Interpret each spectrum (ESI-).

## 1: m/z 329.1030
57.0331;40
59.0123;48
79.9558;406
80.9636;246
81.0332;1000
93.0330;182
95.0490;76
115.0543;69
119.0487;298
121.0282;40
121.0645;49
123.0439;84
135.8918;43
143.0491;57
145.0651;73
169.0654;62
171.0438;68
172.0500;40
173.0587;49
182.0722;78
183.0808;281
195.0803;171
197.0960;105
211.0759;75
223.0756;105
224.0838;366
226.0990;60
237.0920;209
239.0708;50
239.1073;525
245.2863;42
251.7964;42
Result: Best ion formula, uncertain: C18H17O6-. This scan alone may not settle the call. RT 3.7 min. CE 60.

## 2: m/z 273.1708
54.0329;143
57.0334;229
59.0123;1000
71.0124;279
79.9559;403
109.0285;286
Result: The ion is C14H25O5-. This scan alone may not settle the call. Some main peaks are unassigned, so the spectrum may be mixed. RT 3.8 min. CE 60.

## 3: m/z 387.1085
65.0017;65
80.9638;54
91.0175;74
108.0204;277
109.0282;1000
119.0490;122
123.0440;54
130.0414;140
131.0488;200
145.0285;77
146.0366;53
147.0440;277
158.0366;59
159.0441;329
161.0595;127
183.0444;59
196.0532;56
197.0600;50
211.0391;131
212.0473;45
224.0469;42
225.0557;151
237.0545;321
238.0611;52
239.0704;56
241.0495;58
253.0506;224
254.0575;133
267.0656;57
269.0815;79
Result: Mass differences fit C6H10O5 to 225.0557. Fragments with one fitting formula: 130.0414 C7H4N3-, 108.0204 C4H2N3O-. RT 3.7 min. CE 60.

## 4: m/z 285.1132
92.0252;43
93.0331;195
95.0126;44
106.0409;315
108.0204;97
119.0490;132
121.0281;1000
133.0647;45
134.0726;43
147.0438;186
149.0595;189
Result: Best ion formula, uncertain: C17H17O4-. RT 3.7 min. CE 60.

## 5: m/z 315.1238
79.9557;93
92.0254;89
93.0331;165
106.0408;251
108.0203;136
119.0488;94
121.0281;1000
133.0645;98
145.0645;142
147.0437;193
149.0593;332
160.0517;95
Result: Best ion formula, uncertain: C18H19O5-. RT 3.7 min. CE 60.

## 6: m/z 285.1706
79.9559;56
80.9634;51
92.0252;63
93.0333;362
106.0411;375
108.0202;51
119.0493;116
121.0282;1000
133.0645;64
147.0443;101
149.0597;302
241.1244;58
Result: Best ion formula, uncertain: C15H25O5-. This scan alone may not settle the call. The spectrum may be mixed. RT 3.7 min. CE 60.

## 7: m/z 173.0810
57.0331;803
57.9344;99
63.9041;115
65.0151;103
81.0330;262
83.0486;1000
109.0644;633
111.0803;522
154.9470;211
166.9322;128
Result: C8H13O4-; most likely C8H14O4 as [M-H]-. No structure assigned. Some main peaks are unassigned, so the spectrum may be mixed. RT 3.6 min. CE 60.

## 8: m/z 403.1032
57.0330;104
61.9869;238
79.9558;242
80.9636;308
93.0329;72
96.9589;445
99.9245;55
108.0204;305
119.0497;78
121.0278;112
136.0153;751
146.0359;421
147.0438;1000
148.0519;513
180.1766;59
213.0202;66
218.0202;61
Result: Best ion formula, uncertain: C20H19O9-. This ion alone may not settle the call. RT 3.7 min. CE 60.

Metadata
Sample origin: Rattus norvegicus
Instrument: Thermo Q Exactive Orbitrap
Dose: 0.07875 g/kg body weight
Material: feces
Treatment: Rhododendron molle extract
Health: CCl4-induced liver fibrosis
Time: 2 weeks
Sample: concentration: 0.07875g/kg (body weight)
Title: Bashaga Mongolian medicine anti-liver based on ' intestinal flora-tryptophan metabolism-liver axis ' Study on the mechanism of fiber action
